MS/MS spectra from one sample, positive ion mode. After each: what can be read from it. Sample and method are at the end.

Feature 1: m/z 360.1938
strong (>30%): 229.1540 [C11H21N2O3+ (C5H9NOS lost)] 70.0649 [C4H8N+]
medium (5-30%): 360.1939 [precursor] 307.6783 230.1576 229.0999 [C10H17N2O2S+ (C6H13NO2 lost)] 217.1329 [C13H17N2O+ (C3H13NO3S lost)] 201.1050 [C9H17N2OS+ (C7H13NO3 lost)] 185.1644 [C10H21N2O+ (C6H9NO3S lost)] 116.0702 [C5H10NO2+] 104.0525 [C4H10NS+] 86.0961 [C5H12N+] 72.0805 [C4H10N+]
weak (<5%): 331.2354 308.1787 263.1384 [C14H19N2O3+ (C2H11NOS lost)] 262.1032 245.1279 [C14H17N2O2+ (C2H13NO2S lost)] 218.9830 213.1591 213.1231 199.1797 181.0969 [C9H13N2O2+ (C7H17NO2S lost)] 145.0493 132.1016 129.1018 [C6H13N2O+] 120.0803 110.0709 [C5H8N3+] 85.0281 84.0805 56.0493
Annotation: C16H30N3O4S+; most likely C16H29N3O4S as [M+H]+. No structure assigned. Elutes at 5.6 min.
Possible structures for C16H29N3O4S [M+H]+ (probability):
  Met-Pro-Leu, CSCCC(N)C(=O)N1CCCC1C(=O)NC(CC(C)C)C(=O)O: 0.20
  Met-Pro-Ile, CCC(C)C(NC(=O)C1CCCN1C(=O)C(N)CCSC)C(=O)O: 0.17
  something else: 0.63

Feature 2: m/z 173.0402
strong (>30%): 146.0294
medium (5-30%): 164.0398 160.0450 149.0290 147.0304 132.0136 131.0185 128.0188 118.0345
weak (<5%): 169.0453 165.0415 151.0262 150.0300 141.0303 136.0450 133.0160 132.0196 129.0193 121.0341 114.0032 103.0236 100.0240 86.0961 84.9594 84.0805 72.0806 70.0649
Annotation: Reads as magnesium adduct ion (MgC4H9N2O4+). Elutes at 5.6 min.

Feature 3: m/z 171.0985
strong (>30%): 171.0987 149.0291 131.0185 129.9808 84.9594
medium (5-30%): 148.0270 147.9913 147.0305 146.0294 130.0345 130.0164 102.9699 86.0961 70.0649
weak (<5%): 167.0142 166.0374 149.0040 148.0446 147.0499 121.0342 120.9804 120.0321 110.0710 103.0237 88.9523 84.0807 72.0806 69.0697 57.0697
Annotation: No confident match or formula. Elutes at 5.6 min.

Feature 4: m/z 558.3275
strong (>30%): 360.1908 [C19H26N3O4+ (C10H18N2O2 lost)] 263.1383 [C14H19N2O3+]
medium (5-30%): 361.1940 89.0594 70.0649 [C4H8N+]
weak (<5%): 264.1417 244.1286 199.1436 [C10H19N2O2+] 195.1126 171.1486 [C9H19N2O+] 126.0545 86.0961 73.0281 72.0805 [C4H10N+]
Annotation: Tentatively CC(C)C(N)C(=O)NC(C(=O)N1CCCC1C(=O)N1CCCC1C(=O)NC(Cc1ccccc1)C(=O)O)C(C)C or a related isomer (C29H43N5O6, [M+H]+). Class: Polypeptides. Elutes at 5.6 min.
Possible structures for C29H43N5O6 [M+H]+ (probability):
  CC(C)C(N)C(=O)NC(C(=O)N1CCCC1C(=O)N1CCCC1C(=O)NC(Cc1ccccc1)C(=O)O)C(C)C: 0.46
  something else: 0.54

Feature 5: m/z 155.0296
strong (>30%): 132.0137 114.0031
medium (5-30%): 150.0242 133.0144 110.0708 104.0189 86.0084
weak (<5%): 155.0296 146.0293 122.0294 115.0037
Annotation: Reads as magnesium adduct ion (MgC4H7N2O3+). This scan alone may not settle the call. Elutes at 5.6 min.

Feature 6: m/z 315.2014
strong (>30%): 315.2016 [precursor] 244.1651 [C11H22N3O3+ (C3H5NO lost)] 169.0967 [C8H13N2O2+ (C6H14N2O2 lost)] 141.1018 [C7H13N2O+ (C7H14N2O3 lost)] 129.1019 [C6H13N2O+ (C8H14N2O3 lost)] 116.0702 [C5H10NO2+ (C9H17N3O2 lost)] 110.0709 [C5H8N3+] 86.0962 [C5H12N+] 70.0649 [C4H8N+]
medium (5-30%): 297.1911 [C14H25N4O3+ (H2O lost)] 245.1683 226.1546 [C11H20N3O2+ (C3H7NO2 lost)] 218.9830 201.1231 [C9H17N2O3+ (C5H10N2O lost)] 200.1388 [C9H18N3O2+ (C5H9NO2 lost)] 187.1072 [C8H15N2O3+ (C6H12N2O lost)] 183.1487 [C10H19N2O+ (C4H8N2O3 lost)] 173.1279 [C8H17N2O2+ (C6H10N2O2 lost)] 156.0763 [C6H10N3O2+ (C8H17NO2 lost)] 147.1124 [C6H15N2O2+ (C8H12N2O2 lost)] 130.0858 [C6H12NO2+ (C8H15N3O2 lost)] 84.0805 [C5H10N+] 84.0441 [C4H6NO+] 72.0806 [C4H10N+]
weak (<5%): 287.2060 274.0254 219.9844 217.1176 [C9H17N2O4+ (C5H10N2 lost)] 215.1387 [C10H19N2O3+ (C4H8N2O lost)] 211.1437 [C11H19N2O2+ (C3H8N2O2 lost)] 200.9725 169.1328 [C9H17N2O+ (C5H10N2O3 lost)] 157.1330 [C8H17N2O+ (C6H10N2O3 lost)] 155.1175 [C8H15N2O+ (C6H12N2O3 lost)] 130.1053 101.1070 [C5H13N2+]
Annotation: [M+H]+ of C14H26N4O4; probably alanylprolyllysine, CC(N)C(=O)N1CCCC1C(=O)NC(CCCCN)C(=O)O or a near isomer. Class: Polypeptides. Elutes at 5.6 min.

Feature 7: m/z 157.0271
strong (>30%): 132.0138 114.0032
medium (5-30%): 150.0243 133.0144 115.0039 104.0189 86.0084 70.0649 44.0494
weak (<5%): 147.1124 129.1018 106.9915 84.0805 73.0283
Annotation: Not annotated. Elutes at 5.6 min.

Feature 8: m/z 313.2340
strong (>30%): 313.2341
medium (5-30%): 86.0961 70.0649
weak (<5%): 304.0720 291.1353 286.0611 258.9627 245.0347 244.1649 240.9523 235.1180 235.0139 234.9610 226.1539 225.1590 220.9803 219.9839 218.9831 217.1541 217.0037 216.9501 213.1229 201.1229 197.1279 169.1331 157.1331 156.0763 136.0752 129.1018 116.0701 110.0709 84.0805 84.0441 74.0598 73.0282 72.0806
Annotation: Low-mass fragments fit 156.0763 C6H10N3O2+, 110.0709 C5H8N3+, 86.0961 C5H12N+, 84.0805 C5H10N+, 84.0441 C4H6NO+, 74.0598 C3H8NO+, 73.0282 C3H5O2+, 72.0806 C4H10N+, 70.0649 C4H8N+. Commonly read as 110.0709 (histidine immonium), 86.0961 (leucine or isoleucine immonium), 84.0805 (lysine or pipecolate immonium), though other structures fit. Elutes at 5.6 min.

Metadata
Organism: Archangium primigenium
Acquired on: Orbitrap Fusion
Method: Orbitrap Fusion
Dataset: Dataset Creation from GNPS Molcular Networking
